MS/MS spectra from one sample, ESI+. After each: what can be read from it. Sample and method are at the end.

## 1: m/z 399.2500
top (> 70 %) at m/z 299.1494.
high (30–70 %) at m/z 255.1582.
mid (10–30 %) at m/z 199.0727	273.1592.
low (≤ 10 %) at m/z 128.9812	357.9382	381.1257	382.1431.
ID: Ion formula C18H40O7P+; adduct and structure open. A better scan would help confirm this. Much of the strong signal is not assigned to this ion. Eluted at 1.3 min.

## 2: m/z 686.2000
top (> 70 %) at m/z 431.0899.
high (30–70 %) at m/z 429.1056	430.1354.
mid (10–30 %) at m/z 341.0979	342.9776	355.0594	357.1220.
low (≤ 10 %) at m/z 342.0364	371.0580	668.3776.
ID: Ranked ion formulas (unconfirmed): C26H41NO18P+ (score 0.15, explains 76%). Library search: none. Eluted at 1.2 min.

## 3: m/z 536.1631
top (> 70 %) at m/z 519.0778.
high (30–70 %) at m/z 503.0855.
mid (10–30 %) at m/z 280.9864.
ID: Likely siloxane background ion. A better scan would help confirm this. Eluted at 1.1 min.

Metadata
Species: Mus musculus
Acquired on: LTQ Orbitrap Velos
Method: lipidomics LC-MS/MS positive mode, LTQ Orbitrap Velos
Treatment: mock infection (PBS)
Time: 4 days
Material: lung
Dataset: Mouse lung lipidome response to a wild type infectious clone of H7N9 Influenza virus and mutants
